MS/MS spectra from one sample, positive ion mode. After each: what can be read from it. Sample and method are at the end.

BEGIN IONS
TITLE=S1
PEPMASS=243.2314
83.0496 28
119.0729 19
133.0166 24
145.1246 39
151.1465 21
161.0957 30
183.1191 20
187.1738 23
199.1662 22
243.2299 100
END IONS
Tentative composition C15H31O2+. This scan alone may not settle the call. Some main peaks are unassigned, so the spectrum may be mixed. Retention 448 s.

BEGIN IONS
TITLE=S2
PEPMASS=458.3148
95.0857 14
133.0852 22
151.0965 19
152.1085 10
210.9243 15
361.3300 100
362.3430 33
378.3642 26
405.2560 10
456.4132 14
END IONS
Small ions: 95.0857 C7H11+. Retention 451 s.

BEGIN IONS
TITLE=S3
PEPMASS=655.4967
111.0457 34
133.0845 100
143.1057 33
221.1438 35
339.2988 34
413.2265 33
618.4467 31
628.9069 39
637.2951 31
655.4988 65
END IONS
Tentative composition C34H71O11+. This scan alone may not settle the call. Some main peaks are unassigned, so the spectrum may be mixed. Retention 451 s.

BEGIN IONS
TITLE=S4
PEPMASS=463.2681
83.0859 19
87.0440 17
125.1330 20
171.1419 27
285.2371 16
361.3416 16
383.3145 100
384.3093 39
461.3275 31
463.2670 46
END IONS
Small ions: 125.1330 C9H17+, 87.0440 C4H7O2+, 83.0859 C6H11+. Retention 453 s.

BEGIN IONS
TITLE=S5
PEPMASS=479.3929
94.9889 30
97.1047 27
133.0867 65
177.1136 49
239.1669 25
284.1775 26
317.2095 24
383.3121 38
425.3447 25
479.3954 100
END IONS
Tentative composition C26H55O7+. Some main peaks are unassigned, so the spectrum may be mixed. Retention 455 s.

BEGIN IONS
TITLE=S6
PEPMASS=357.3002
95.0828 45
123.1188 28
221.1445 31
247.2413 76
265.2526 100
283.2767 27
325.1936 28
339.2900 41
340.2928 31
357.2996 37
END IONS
Precursor loses H2O to 339.2900. Main product ions: 339.2900 C21H39O3+, 265.2526 C18H33O+, 247.2413 C18H31+. Ion formula C21H41O4+; adduct and structure open. Some main peaks are unassigned, so the spectrum may be mixed. Retention 456 s.

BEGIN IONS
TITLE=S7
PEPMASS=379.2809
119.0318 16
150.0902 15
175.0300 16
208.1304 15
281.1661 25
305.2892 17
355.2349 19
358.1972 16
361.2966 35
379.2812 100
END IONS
Tentative composition C21H40NaO4+. This ion alone may not settle the call. Some main peaks are unassigned, so the spectrum may be mixed. Retention 457 s.

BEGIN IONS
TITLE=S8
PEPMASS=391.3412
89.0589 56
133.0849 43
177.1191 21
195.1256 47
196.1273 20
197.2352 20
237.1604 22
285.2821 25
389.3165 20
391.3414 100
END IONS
Tentative composition C22H47O5+. This scan alone may not settle the call. Some main peaks are unassigned, so the spectrum may be mixed. Retention 458 s.

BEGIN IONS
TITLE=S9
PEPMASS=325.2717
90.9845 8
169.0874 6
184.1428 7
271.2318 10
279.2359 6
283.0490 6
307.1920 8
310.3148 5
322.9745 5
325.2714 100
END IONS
Tentative composition C20H37O3+. This scan alone may not settle the call. Retention 459 s.

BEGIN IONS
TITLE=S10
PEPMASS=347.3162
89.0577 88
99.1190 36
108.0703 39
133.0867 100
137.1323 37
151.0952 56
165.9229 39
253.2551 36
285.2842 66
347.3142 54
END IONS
[M+H]+ of C20H42O4; a weak lead is 2-[2-(2-tetradecoxyethoxy)ethoxy]ethanol, CCCCCCCCCCCCCCOCCOCCOCCO or something close to it. Some main peaks are unassigned, so the spectrum may be mixed. Retention 460 s.

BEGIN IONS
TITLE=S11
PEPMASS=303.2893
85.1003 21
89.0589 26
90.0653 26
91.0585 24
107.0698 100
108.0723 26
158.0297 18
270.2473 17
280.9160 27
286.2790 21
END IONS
Tentative composition C18H39O3+. This ion alone may not settle the call. Retention 460 s.

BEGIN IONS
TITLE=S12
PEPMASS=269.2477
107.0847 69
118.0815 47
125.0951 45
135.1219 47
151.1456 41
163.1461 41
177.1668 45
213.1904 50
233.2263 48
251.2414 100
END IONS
Precursor loses 2 H2O to 233.2263. Fragment formulas: 233.2263 C17H29+, 125.0951 C8H13O+, 107.0847 C8H11+. Tentative composition C17H33O2+. Some main peaks are unassigned, so the spectrum may be mixed. Retention 462 s.

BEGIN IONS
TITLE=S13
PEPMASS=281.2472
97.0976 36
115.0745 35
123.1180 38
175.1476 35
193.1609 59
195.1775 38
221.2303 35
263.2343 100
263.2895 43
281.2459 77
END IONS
Ion formula C18H33O2+; adduct and structure open. Some main peaks are unassigned, so the spectrum may be mixed. Retention 462 s.

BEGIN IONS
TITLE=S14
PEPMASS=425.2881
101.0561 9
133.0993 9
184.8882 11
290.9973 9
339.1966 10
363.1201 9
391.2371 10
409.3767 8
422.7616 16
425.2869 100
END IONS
Tentative composition C22H42NaO6+. This ion alone may not settle the call. Retention 462 s.

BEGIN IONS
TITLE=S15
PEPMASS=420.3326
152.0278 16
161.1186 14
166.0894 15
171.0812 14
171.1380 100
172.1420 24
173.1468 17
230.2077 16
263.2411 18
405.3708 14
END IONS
[M+NH4]+ of C22H42O6; a weak lead is Triethylene glycol bis(2-ethylhexanoate), CCCCC(CC)C(=O)OCCOCCOCCOC(=O)C(CC)CCCC or something close to it. Retention 462 s.

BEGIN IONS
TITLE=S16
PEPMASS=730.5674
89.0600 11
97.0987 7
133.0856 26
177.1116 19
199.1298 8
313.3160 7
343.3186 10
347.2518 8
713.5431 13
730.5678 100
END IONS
Precursor loses NH3 to 713.5431. Fragments: 177.1116 C8H17O4+, 133.0856 C6H13O3+. Tentative composition C37H80NO12+. Retention 467 s.

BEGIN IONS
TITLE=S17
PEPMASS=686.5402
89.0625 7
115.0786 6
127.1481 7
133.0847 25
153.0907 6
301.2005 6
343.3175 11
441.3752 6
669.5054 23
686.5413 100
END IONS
Tentative composition C35H76NO11+. This scan alone may not settle the call. Retention 471 s.

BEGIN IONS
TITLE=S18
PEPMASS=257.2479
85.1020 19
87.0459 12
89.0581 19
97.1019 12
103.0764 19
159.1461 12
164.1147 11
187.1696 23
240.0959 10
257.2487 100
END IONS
Tentative composition C16H33O2+. Retention 471 s.

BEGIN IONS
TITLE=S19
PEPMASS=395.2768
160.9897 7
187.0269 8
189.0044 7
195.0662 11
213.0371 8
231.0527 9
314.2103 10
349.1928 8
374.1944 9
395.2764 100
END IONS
Tentative composition C21H40NaO5+. This ion alone may not settle the call. Retention 472 s.

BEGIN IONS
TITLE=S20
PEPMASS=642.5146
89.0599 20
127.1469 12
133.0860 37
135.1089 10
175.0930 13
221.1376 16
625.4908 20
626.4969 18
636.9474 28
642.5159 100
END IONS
Precursor loses NH3 to 625.4908. Peaks explained: 625.4908 C33H69O10+, 221.1376 C10H21O5+, 133.0860 C6H13O3+, 127.1469 C9H19+, 89.0599 C4H9O2+. Tentative composition C33H72NO10+. Retention 473 s.

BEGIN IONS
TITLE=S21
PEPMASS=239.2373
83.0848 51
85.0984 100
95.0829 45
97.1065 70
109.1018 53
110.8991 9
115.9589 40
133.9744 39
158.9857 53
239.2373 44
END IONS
Tentative composition C16H31O+. This scan alone may not settle the call. Some main peaks are unassigned, so the spectrum may be mixed. Retention 473 s.

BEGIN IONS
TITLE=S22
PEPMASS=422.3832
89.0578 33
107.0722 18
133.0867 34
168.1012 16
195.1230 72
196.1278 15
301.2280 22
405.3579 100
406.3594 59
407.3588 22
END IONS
Precursor loses NH3 to 405.3579. Tentative composition C23H52NO5+. This scan alone may not settle the call. Retention 475 s.

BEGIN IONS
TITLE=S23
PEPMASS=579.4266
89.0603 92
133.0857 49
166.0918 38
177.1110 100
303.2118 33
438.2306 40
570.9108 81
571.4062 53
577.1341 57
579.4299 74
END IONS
Tentative composition C34H59O7+. Some main peaks are unassigned, so the spectrum may be mixed. Retention 477 s.

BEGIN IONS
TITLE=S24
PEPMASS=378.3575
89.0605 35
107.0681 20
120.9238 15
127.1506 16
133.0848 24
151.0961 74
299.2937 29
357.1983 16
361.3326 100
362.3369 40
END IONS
Precursor loses NH3 to 361.3326. Tentative composition C21H48NO4+. This scan alone may not settle the call. Retention 477 s.

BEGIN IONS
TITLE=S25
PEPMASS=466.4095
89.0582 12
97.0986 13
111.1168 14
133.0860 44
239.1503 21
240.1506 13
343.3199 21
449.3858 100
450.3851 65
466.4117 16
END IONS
Tentative composition C25H56NO6+. This ion alone may not settle the call. (p = 0.76). Retention 478 s.

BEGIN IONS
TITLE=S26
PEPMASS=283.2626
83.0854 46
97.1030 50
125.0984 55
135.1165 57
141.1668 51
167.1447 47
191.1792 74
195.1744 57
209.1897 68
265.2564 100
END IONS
Main product ions: 209.1897 C14H25O+, 195.1744 C13H23O+, 135.1165 C10H15+. Ion formula C18H35O2+; adduct and structure open. Some main peaks are unassigned, so the spectrum may be mixed. Retention 478 s.

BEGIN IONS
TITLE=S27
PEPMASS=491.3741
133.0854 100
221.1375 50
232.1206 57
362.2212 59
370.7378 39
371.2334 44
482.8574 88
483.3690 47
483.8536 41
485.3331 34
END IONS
Tentative composition C30H51O5+. This scan alone may not settle the call. Some main peaks are unassigned, so the spectrum may be mixed. Retention 480 s.

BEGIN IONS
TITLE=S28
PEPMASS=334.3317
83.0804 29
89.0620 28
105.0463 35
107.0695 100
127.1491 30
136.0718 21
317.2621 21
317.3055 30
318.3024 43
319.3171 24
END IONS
Precursor loses NH3 to 317.3055. Tentative composition C19H44NO3+. This scan alone may not settle the call. Retention 480 s.

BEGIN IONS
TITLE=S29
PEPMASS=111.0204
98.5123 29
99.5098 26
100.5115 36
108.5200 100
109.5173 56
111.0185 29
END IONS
Tentative composition C2H8O3P+. This scan alone may not settle the call. Some main peaks are unassigned, so the spectrum may be mixed. Retention 484 s.

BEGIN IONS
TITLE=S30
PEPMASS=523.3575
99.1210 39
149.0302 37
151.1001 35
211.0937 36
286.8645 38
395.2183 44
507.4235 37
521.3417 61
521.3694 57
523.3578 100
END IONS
Tentative composition C28H52NaO7+. This ion alone may not settle the call. Some main peaks are unassigned, so the spectrum may be mixed. Retention 484 s.

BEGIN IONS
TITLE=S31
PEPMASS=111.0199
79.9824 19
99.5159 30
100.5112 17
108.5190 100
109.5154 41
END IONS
Tentative composition C2H8O3P+. This scan alone may not settle the call. Some main peaks are unassigned, so the spectrum may be mixed. Retention 485 s.

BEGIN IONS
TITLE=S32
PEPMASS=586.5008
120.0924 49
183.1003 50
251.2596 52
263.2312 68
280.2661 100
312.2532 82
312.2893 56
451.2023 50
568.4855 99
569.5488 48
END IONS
Tentative composition C34H68NO6+. This scan alone may not settle the call. Some main peaks are unassigned, so the spectrum may be mixed. Retention 485 s.

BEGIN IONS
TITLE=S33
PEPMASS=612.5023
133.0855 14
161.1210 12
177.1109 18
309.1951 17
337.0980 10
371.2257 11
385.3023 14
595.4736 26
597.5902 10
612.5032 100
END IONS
Precursor loses NH3 to 595.4736. Fragments: 595.4736 C32H67O9+, 371.2257 C16H35O9+. Tentative composition C32H70NO9+. Retention 490 s.

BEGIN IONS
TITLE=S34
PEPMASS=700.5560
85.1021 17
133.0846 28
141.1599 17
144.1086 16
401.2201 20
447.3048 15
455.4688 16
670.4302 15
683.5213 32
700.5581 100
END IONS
Tentative composition C36H78NO11+. This scan alone may not settle the call. Retention 491 s.

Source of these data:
Organism: Homo sapiens
Mass spectrometer: maXis
Study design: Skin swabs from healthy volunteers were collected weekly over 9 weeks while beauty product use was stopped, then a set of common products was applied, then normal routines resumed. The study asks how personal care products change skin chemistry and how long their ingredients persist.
Sample metadata: clinical group: healthy; method: C18 positive ESI, maXis Q-TOF; time: week 9; material: skin swab, Face; treatment: personal products resumed
Project: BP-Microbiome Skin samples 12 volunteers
